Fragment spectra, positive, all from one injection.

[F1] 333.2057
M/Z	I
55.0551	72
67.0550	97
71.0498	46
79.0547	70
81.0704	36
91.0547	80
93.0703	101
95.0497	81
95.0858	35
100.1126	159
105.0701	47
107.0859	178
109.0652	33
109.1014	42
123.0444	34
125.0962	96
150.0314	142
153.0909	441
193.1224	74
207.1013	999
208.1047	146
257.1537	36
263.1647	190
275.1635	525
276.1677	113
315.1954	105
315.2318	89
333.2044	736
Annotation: Precursor loses H2O to 315.1954. By mass alone: 125.0962 C8H13O+, 107.0859 C8H11+, 100.1126 C6H14N+, 95.0497 C6H7O+, 93.0703 C7H9+, 91.0547 C7H7+, 79.0547 C6H7+. tR 8.6 min.

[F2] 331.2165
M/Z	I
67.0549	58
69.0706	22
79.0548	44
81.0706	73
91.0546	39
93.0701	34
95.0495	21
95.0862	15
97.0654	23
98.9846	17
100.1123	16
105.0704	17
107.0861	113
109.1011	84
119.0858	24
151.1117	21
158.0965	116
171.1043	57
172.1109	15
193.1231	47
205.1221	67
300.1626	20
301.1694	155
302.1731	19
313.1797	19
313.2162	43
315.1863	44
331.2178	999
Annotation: Best ion formula, uncertain: C23H27N2+. A better scan would help confirm this. tR 8.6 min.
Assigned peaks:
  331.2178 C23H27N2+ (precursor)
  315.1863 C22H23N2+ (loss of CH4)
  171.1043 C12H13N+•
  158.0965 C11H12N+
  119.0858 C9H11+
  109.1011 C8H13+
  107.0861 C8H11+
  105.0704 C8H9+
  100.1123 C6H14N+
  95.0862 C7H11+
  93.0701 C7H9+
  91.0546 C7H7+
  81.0706 C6H9+
  79.0548 C6H7+
  69.0706 C5H9+
  67.0549 C5H7+

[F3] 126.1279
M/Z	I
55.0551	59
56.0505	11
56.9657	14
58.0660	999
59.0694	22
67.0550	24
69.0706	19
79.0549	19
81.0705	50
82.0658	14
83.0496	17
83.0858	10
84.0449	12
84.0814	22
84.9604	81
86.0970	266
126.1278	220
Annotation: Best ion formula, uncertain: C8H16N+. tR 8.4 min.
Assigned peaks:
  126.1278 C8H16N+ (precursor)
  86.0970 C5H12N+ (loss of C3H4)
  81.0705 C6H9+ (loss of C2H7N)
  58.0660 C3H8N+ (loss of C5H8)
  55.0551 C4H7+ (loss of C4H9N)

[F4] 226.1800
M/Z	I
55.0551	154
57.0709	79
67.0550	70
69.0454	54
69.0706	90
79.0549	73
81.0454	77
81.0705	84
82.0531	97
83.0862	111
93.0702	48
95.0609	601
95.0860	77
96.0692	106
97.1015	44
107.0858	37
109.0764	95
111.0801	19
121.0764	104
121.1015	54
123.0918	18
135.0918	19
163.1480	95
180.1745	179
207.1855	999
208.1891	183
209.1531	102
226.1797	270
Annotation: Best ion formula, uncertain: C13H24NO2+. Some main peaks are unassigned, so the spectrum may be mixed. tR 8.4 min.

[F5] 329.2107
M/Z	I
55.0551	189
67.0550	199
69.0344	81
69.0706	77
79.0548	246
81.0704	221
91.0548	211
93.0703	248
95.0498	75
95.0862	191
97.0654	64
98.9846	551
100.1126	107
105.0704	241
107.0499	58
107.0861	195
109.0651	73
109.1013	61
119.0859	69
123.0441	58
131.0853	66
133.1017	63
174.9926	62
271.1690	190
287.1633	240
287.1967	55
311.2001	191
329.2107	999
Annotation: Likely formula C21H28O3 ([M+H]+, ion C21H29O3+). Likely class: Benzopyrans. tR 8.4 min.
Assigned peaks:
  329.2107 C21H29O3+ (precursor)
  271.1690 C18H23O2+ (loss of C3H6O)
  133.1017 C10H13+
  131.0853 C10H11+
  123.0441 C7H7O2+
  119.0859 C9H11+
  109.1013 C8H13+
  109.0651 C7H9O+
  107.0861 C8H11+
  107.0499 C7H7O+
  105.0704 C8H9+
  97.0654 C6H9O+
  95.0862 C7H11+
  95.0498 C6H7O+
  93.0703 C7H9+
  91.0548 C7H7+
  81.0704 C6H9+
  79.0548 C6H7+
  69.0706 C5H9+
  69.0344 C4H5O+
  67.0550 C5H7+
  55.0551 C4H7+
Candidates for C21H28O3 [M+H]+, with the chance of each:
  11% CCCCCc1cc(O)c2c(c1)OC(C)(C)C1=C2CC(C)CC1=O
  5% CCCCCc1cc(O)c2c(c1)OC(C)(C)C1=C2C(=O)C(C)CC1
  84% something else

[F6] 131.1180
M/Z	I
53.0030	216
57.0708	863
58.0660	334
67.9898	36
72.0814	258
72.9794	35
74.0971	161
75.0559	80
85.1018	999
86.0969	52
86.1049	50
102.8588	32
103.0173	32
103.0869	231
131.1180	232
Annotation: Likely formula C6H14N2O ([M+H]+, ion C6H15N2O+). tR 8.6 min.
Assigned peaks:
  131.1180 C6H15N2O+ (precursor)
  103.0869 C4H11N2O+ (loss of C2H4)
  86.0969 C5H12N+ (loss of CH3NO)
  75.0559 C2H7N2O+ (loss of C4H8)
  74.0971 C4H12N+ (loss of C2H3NO)
  72.0814 C4H10N+ (loss of C2H5NO)
  58.0660 C3H8N+ (loss of C3H7NO)
  57.0708 C4H9+ (loss of C2H6N2O)
  53.0030 C3HO+ (loss of C3H14N2)
Candidates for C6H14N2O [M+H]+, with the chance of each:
  31% N-butyl-N-ethylnitrous amide, CCCCN(CC)N=O
  69% something else

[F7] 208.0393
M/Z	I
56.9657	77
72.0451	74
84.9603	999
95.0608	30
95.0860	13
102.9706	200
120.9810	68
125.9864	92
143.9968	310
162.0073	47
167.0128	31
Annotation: Likely inorganic or metal-containing ion. tR 8.6 min.

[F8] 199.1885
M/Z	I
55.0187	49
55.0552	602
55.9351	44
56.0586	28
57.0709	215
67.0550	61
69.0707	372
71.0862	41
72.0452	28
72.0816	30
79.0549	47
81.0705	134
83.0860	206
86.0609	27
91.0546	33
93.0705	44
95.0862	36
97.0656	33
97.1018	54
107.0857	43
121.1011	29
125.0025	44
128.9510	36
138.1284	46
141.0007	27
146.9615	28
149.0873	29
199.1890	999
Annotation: The ion is C12H24NO+. The selected precursor is its M+1 isotope peak. tR 8.5 min.

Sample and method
Study organism: Water
Sample: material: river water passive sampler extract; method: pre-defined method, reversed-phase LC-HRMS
